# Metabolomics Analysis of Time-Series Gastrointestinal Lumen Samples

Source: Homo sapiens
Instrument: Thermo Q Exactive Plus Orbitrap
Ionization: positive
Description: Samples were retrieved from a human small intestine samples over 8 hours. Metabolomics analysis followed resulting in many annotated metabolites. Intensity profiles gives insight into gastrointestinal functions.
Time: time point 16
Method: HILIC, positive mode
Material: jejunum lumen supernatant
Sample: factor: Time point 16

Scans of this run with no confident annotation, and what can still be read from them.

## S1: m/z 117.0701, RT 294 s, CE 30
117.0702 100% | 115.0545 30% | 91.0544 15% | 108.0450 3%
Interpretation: Ion formula C9H9+; adduct and structure open. The spectrum may be mixed.

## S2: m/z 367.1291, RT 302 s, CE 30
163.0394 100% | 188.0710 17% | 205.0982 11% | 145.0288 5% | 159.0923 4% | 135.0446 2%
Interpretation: [M+H]+ of C20H18N2O5, probably N-Caffeoyltryptophan, O=C(C=Cc1ccc(O)c(O)c1)NC(Cc1c[nH]c2ccccc12)C(=O)O. Likely class: Carboxylic acids and derivatives. (p = 0.77).
Annotated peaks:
205.0982 = C11H13N2O2+ from *NC(Cc1c[nH]c2ccccc12)C(=O)O
188.0710 = C11H10NO2+ from *C(Cc1c[nH]c2ccccc12)C(=O)O
163.0394 = C9H7O3+ caffeoyl acylium
145.0288 = C9H5O2+
Candidates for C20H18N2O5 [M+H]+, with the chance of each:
N-Caffeoyltryptophan, O=C(C=Cc1ccc(O)c(O)c1)NC(Cc1c[nH]c2ccccc12)C(=O)O, p=0.77
NC(Cc1c[nH]c2ccccc12)C(=O)OC(=O)C=Cc1ccc(O)c(O)c1, p=0.03
none of these, p=0.20

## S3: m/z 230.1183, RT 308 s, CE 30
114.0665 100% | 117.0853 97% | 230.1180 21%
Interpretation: Ion formula probably C14H16NO2+. This scan alone may not settle the call. The spectrum may be mixed.

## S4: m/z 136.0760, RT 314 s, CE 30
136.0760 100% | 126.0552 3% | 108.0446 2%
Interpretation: Ion formula probably C8H10NO+. May be an in-source fragment.

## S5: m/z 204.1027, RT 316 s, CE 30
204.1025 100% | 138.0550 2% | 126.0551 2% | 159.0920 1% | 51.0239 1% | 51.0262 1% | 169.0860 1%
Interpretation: Ion formula probably C12H14NO2+. This scan alone may not settle the call. (p = 0.79).
Annotated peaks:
204.1025 = C12H14NO2+ precursor
138.0550 = C7H8NO2+ (C5H6 lost)
126.0551 = C6H8NO2+ (C6H6 lost)
51.0239 = C4H3+ (C8H11NO2 lost)

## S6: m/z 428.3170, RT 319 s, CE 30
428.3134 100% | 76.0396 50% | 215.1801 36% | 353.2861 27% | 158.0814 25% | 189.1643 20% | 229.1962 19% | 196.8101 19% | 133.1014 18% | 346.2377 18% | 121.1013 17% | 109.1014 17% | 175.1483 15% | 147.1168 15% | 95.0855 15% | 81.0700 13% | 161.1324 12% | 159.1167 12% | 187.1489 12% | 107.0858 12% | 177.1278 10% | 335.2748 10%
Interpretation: Small ions: 161.1324 C12H17+, 158.0814 C7H12NO3+, 147.1168 C11H15+, 133.1014 C10H13+, 121.1013 C9H13+, 109.1014 C8H13+, 107.0858 C8H11+, 95.0855 C7H11+, 81.0700 C6H9+, 76.0396 C2H6NO2+.

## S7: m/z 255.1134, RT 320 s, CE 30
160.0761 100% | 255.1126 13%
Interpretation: C15H15N2O2+; most likely C15H14N2O2 as [M+H]+. No structure assigned. (p = 0.75).
Annotated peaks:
255.1126 = C15H15N2O2+ precursor
160.0761 = C10H10NO+ (C5H5NO lost)

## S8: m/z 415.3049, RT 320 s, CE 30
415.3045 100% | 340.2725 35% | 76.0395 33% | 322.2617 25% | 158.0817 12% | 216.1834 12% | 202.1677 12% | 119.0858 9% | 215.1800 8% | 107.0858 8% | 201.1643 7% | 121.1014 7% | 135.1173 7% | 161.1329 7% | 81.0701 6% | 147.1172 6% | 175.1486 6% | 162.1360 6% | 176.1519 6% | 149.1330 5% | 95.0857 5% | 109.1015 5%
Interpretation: Ion formula probably C23H43O6+. May be an in-source fragment. Much of the strong signal is not assigned to this ion.

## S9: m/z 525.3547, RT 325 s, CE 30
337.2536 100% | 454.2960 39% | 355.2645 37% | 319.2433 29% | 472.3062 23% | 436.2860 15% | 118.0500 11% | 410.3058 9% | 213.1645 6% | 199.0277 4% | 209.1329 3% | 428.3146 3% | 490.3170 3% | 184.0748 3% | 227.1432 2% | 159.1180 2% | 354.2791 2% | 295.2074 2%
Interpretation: Ion formula C28H49N2O7+; adduct and structure open. Much of the strong signal is not assigned to this ion.

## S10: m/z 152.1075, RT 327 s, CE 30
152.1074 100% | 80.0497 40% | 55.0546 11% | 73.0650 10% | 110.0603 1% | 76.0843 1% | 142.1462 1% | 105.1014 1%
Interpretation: C9H14NO+; most likely C9H14NO as [M]+. No structure assigned. (p = 0.78).
Annotated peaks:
152.1074 = C9H14NO+ precursor
80.0497 = C5H6N+ (C4H8O lost)
73.0650 = C4H9O+ (C5H5N lost)
55.0546 = C4H7+ (C5H7NO lost)
Candidates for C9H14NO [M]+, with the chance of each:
4-pyridin-1-ium-1-ylbutan-1-ol, OCCCC[n+]1ccccc1, p=0.11
CC(O)CC[n+]1ccccc1 (in silico), p=0.06
1-pyridin-1-ium-1-ylbutan-2-ol, CCC(O)C[n+]1ccccc1, p=0.03
none of these, p=0.80

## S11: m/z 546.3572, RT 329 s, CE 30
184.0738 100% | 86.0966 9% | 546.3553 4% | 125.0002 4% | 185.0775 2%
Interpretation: Probably LPC 20:3, C28H52NO7P, as [M+H]+. (p = 0.71).
Annotated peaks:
546.3553 = C28H53NO7P+ precursor
184.0738 = C5H15NO4P+
86.0966 = C5H12N+

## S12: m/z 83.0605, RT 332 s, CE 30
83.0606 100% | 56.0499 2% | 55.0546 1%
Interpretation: C4H7N2+; most likely C4H6N2 as [M+H]+. No structure assigned. (p = 0.93).
Annotated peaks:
83.0606 = C4H7N2+ precursor
56.0499 = C3H6N+ (HCN lost)
Candidates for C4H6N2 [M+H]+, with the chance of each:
Fomepizole, Cc1cn[nH]c1, p=0.35
4-methylimidazole, Cc1cnc[nH]1, p=0.05
N-methylpyrazole, Cn1cccn1, p=0.04
5-methyl-1H-pyrazole, Cc1ccn[nH]1, p=0.03
1-Methylimidazole, Cn1ccnc1, p=0.03
none of these, p=0.50

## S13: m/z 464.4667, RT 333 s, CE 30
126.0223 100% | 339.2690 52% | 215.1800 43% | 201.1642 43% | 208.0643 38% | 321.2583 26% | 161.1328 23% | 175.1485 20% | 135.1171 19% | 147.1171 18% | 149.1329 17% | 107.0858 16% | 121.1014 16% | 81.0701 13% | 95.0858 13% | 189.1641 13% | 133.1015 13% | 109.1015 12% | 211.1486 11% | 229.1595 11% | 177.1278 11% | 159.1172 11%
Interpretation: Small ions: 161.1328 C12H17+, 159.1172 C12H15+, 149.1329 C11H17+, 147.1171 C11H15+, 135.1171 C10H15+, 133.1015 C10H13+, 121.1014 C9H13+, 109.1015 C8H13+, 107.0858 C8H11+, 95.0858 C7H11+, 81.0701 C6H9+.

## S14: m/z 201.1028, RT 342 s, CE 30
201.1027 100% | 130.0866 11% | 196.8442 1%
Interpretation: Ion formula C12H13N2O+; adduct and structure open. Another ion of the same compound would help confirm this.

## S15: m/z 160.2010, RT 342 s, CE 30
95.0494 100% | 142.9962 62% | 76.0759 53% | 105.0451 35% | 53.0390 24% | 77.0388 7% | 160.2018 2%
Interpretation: No annotation.

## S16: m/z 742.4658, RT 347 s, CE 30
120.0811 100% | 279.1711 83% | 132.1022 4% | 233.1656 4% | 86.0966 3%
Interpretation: Small ions: 120.0811 C8H10N+. Candidate ion formulas, none certain: C41H64N3O9+ (score 0.45, explains 97%).

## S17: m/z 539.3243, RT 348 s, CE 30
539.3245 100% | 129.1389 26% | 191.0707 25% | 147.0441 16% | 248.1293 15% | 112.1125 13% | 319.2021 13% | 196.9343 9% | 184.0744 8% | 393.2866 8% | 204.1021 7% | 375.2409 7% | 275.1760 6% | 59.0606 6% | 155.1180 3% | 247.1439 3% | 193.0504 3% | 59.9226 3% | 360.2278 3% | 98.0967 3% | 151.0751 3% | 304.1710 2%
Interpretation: Small ions: 155.1180 C8H15N2O+, 129.1389 C7H17N2+, 112.1125 C7H14N+, 98.0967 C6H12N+, 59.0606 C2H7N2+. Candidate ion formulas, none certain: C30H43N4O5+ (score 0.29, explains 83%).

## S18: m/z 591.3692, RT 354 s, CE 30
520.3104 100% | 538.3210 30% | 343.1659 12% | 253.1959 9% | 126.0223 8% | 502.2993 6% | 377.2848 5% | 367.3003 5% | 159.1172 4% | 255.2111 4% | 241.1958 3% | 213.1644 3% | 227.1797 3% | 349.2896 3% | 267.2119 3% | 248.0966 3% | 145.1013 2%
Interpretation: [M+NH4]+ of C29H51NO8S; probably CC(CCC(O)C(C)C(=O)NCCS(=O)(=O)O)C1CCC2C3C(O)CC4CC(O)CCC4(C)C3CC(O)C12C or a near isomer. Likely class: Steroids and steroid derivatives. (p = 0.79).
Annotated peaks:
538.3210 = C29H48NO6S+ (2 H2O + NH3 lost)
520.3104 = C29H46NO5S+ (H9NO3 lost)
502.2993 = C29H44NO4S+ (H11NO4 lost)
367.3003 = C26H39O+
253.1959 = C19H25+
126.0223 = C2H8NO3S+
Candidates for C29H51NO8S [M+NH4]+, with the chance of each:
CC(CCCC(C)(O)C(=O)NCCS(=O)(=O)O)C1CCC2C3C(O)CC4CC(O)CCC4(C)C3CC(O)C12C (in silico), p=0.09
CC(CCC(O)C(C)C(=O)NCCS(=O)(=O)O)C1CCC2C3C(O)CC4CC(O)CCC4(C)C3CC(O)C12C, p=0.04
none of these, p=0.87

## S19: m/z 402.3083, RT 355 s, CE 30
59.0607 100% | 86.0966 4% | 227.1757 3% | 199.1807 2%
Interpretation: Small ions: 59.0607 C2H7N2+. Candidate ion formulas, none certain: C19H40N5O4+ (score 0.10, explains 100%).

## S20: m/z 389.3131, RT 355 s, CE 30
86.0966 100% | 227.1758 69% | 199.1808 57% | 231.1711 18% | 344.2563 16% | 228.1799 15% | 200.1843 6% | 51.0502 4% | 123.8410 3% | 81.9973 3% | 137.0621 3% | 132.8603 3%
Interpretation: C19H41N4O4+; most likely C19H37N3O4 as [M+NH4]+. No structure assigned. Likely class: Polypeptides. (p = 0.86).
Annotated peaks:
344.2563 = C17H34N3O4+ (C2H7N lost)
231.1711 = C11H23N2O3+ (C8H18N2O lost)
227.1758 = C12H23N2O2+ (C7H18N2O2 lost)
199.1808 = C11H23N2O+ (C8H18N2O3 lost)
86.0966 = C5H12N+

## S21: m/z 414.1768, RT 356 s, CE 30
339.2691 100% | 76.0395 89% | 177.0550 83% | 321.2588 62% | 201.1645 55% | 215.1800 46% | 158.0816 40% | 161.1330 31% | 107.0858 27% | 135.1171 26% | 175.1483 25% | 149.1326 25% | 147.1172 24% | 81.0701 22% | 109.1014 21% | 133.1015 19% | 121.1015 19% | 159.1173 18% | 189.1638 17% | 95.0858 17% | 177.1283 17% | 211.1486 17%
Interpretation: Ion formula probably C19H28NO9+. This scan alone may not settle the call. (p = 0.78) The spectrum may be mixed.
Annotated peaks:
215.1800 = C16H23+ (C3H5NO9 lost)
211.1486 = C16H19+
201.1645 = C15H21+
189.1638 = C14H21+
177.1283 = C12H17O+
177.0550 = C10H9O3+
175.1483 = C13H19+
161.1330 = C12H17+
159.1173 = C12H15+
158.0816 = C7H12NO3+
149.1326 = C11H17+
147.1172 = C11H15+
135.1171 = C10H15+
133.1015 = C10H13+
121.1015 = C9H13+
109.1014 = C8H13+
107.0858 = C8H11+
95.0858 = C7H11+
81.0701 = C6H9+

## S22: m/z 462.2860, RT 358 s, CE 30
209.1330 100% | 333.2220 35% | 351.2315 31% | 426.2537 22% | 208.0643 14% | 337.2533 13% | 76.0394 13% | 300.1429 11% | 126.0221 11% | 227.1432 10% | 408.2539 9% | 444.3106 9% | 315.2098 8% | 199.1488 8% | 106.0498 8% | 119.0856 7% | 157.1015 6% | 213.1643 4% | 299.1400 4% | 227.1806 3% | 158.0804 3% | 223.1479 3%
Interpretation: Ion formula probably C26H40NO6+. (p = 0.56).
Annotated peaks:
408.2539 = C26H34NO3+ (3 H2O lost)
337.2533 = C24H33O+ (C2H7NO5 lost)
333.2220 = C24H29O+ (C2H11NO5 lost)
227.1432 = C16H19O+
209.1330 = C16H17+
199.1488 = C15H19+
157.1015 = C12H13+
119.0856 = C9H11+
106.0498 = C3H8NO3+
76.0394 = C2H6NO2+
